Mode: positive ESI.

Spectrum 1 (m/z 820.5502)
184.0726 / 18% C5H15NO4P+
617.1804 / 2%
618.1766 / 9%
623.5007 / 16%
625.5188 / 7%
626.5178 / 4%
627.5253 / 21%
637.4848 / 3%
671.4859 / 3%
754.5334 / 100% C42H77NO8P+
761.4644 / 3%
778.5372 / 27% C44H77NO8P+
782.4832 / 3%
782.5656 / 21%
795.5288 / 3%
812.2083 / 9%
812.5537 / 53%
820.5432 / 95% precursor
ID: Tentatively the lipid PC 38:7;O (C46H78NO9P, [M+H]+). A better scan would help confirm this. (p = 0.69). RT = 319 s

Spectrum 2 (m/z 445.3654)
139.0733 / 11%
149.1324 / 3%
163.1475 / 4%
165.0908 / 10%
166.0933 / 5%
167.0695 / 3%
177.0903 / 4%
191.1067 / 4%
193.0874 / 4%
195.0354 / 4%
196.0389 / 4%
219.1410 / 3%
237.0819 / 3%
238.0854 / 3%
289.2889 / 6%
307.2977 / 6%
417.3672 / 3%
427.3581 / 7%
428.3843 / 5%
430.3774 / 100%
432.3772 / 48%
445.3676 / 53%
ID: Tentative composition C29H49O3+. Some main peaks are unassigned, so the spectrum may be mixed. RT = 328 s

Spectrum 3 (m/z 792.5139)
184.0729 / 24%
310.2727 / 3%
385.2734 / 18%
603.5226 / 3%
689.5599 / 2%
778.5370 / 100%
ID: Tentative composition C44H75NO9P+. Some main peaks are unassigned, so the spectrum may be mixed. RT = 329 s

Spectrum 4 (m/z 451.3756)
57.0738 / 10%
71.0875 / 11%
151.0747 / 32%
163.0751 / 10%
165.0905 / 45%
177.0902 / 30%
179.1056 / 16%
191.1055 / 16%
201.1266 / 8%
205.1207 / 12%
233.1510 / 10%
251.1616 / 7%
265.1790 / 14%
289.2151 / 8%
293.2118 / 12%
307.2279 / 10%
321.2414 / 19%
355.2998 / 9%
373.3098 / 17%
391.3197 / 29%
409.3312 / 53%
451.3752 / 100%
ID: Mass differences fit C3H6 to 409.3312. Tentative formulas, best first: C28H51O4+, score 0.76. If right, neutral C28H50O4, [M+H]+. If C28H51O4+: peaks explained: 409.3312 C25H45O4+, 391.3197 C25H43O3+, 373.3098 C25H41O2+, 355.2998 C25H39O+, 321.2414 C20H33O3+, 307.2279 C19H31O3+, 293.2118 C18H29O3+, 265.1790 C16H25O3+, 201.1266 C14H17O+, 191.1055 C12H15O2+, 179.1056 C11H15O2+, 177.0902 C11H13O2+, 165.0905 C10H13O2+, 163.0751 C10H11O2+, 151.0747 C9H11O2+. RT = 330 s

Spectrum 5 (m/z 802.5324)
146.9810 / 1%
184.0736 / 14%
597.4845 / 2%
619.4686 / 12%
743.4603 / 13% C41H69NaO8P+
780.5536 / 37%
802.5350 / 100% precursor
ID: Tentative composition C44H78NNaO8P+. (p = 0.85). RT = 332 s

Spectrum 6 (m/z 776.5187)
184.0729 / 3%
337.2739 / 10% C21H37O3+
339.2893 / 4%
340.2931 / 4%
593.4531 / 7%
621.4860 / 100%
717.4426 / 7%
754.5350 / 10%
762.5059 / 56% C43H73NO8P+
776.5184 / 72% precursor
ID: Tentative composition C44H75NO8P+. (p = 0.64). RT = 336 s

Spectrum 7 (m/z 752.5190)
146.9812 / 2%
184.0733 / 1%
547.4686 / 3% C35H63O4+
569.4531 / 11%
597.4859 / 29%
623.4990 / 1%
692.5179 / 3%
693.4431 / 14%
738.5038 / 23% C41H73NO8P+
752.5182 / 100% precursor
ID: Probably PC 34:5, C42H74NO8P, as [M+H]+. (p = 0.79). RT = 338 s

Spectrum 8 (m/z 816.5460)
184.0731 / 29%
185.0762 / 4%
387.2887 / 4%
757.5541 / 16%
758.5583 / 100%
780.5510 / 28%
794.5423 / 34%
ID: Tentative composition C47H79NO8P+. A better scan would help confirm this. RT = 341 s

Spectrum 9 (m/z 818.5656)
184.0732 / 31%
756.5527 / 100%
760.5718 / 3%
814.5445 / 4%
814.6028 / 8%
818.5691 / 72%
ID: Tentative composition C47H81NO8P+. A better scan would help confirm this. RT = 345 s

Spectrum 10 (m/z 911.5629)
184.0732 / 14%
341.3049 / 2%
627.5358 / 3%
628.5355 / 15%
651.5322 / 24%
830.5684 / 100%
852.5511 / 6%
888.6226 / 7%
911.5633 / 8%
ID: Tentative composition C49H84O13P+. A better scan would help confirm this. RT = 347 s

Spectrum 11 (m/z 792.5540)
184.0735 / 21% C5H15NO4P+
577.5182 / 5% C37H69O4+
604.5361 / 2%
647.5040 / 1%
648.5063 / 11%
789.5268 / 8%
789.6056 / 1%
790.0493 / 1%
792.5525 / 100% precursor
ID: Tentative composition C45H79NO8P+. A better scan would help confirm this. (p = 0.79). RT = 348 s

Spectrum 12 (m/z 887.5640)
184.0737 / 10%
341.3058 / 9% C21H41O3+
627.5335 / 100% C41H71O4+
830.5678 / 61% C45H83O11P+•
887.5631 / 20% precursor
ID: Likely formula C47H83O13P ([M+H]+, ion C47H84O13P+). Likely class: Glycerophospholipids. (p = 0.87). RT = 352 s

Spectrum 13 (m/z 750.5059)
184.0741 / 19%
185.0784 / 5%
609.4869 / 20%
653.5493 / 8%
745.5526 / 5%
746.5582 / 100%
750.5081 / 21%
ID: Composition C42H73NO8P+; not identified further. A better scan would help confirm this. Some main peaks are unassigned, so the spectrum may be mixed. RT = 355 s

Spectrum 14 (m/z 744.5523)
184.0741 / 27% C5H15NO4P+
263.2379 / 1%
306.2808 / 1%
337.2752 / 1%
599.5022 / 23% C39H67O4+
601.5095 / 1%
603.5142 / 2%
742.1996 / 1%
744.5510 / 100% precursor
ID: Tentative composition C41H79NO8P+. (p = 0.79). RT = 361 s

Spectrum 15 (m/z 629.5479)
163.1491 / 1%
337.2709 / 1%
599.5012 / 28% C39H67O4+
623.5012 / 12%
627.5596 / 1%
629.5492 / 100% precursor
ID: Tentative composition C41H73O4+. (p = 0.68). RT = 363 s

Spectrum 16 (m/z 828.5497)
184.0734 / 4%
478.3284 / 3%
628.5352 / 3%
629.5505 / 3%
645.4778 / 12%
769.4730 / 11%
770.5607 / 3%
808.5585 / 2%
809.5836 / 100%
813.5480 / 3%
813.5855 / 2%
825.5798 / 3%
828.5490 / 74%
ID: Tentative composition C46H80NNaO8P+. A better scan would help confirm this. Some main peaks are unassigned, so the spectrum may be mixed. RT = 369 s

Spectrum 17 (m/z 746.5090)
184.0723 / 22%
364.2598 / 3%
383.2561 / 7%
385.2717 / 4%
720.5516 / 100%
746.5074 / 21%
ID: Tentative composition C43H73NO7P+. Some main peaks are unassigned, so the spectrum may be mixed. RT = 371 s

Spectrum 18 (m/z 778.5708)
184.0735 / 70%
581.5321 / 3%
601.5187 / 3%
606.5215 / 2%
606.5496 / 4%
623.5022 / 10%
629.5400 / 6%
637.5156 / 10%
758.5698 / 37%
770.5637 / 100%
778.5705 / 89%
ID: Tentative composition C45H81NO7P+. RT = 381 s

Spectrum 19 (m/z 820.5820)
184.0733 / 26% C5H15NO4P+
185.0758 / 1%
510.3518 / 1%
747.5698 / 2% C45H80O6P+
785.5937 / 1%
786.5877 / 20%
805.5478 / 1%
805.5861 / 1%
806.5660 / 1%
817.9836 / 1%
820.5820 / 100% precursor
ID: Tentative composition C47H83NO8P+. (p = 0.80). RT = 382 s

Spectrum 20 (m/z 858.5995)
184.0734 / 22% C5H15NO4P+
655.5642 / 79% C43H75O4+
782.5673 / 11% C44H81NO8P+
820.5844 / 8% C47H83NO8P+
840.5704 / 41%
858.5987 / 100% precursor
ID: Likely formula C50H84NO8P ([M+H]+, ion C50H85NO8P+). Likely class: Glycerophospholipids. A better scan would help confirm this. (p = 0.77). RT = 382 s

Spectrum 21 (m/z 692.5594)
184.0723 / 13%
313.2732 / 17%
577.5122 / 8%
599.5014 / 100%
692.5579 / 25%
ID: Likely inorganic or metal-containing ion. (p = 0.80). RT = 383 s

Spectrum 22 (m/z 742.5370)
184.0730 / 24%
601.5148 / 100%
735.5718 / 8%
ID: Tentative composition C41H77NO8P+. RT = 391 s

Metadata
Source: Rattus norvegicus
Preparation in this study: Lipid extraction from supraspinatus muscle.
Sample metadata: health: rotator cuff tear; setting: right shoulder; material: supraspinatus muscle; time: 60 days after surgery
Data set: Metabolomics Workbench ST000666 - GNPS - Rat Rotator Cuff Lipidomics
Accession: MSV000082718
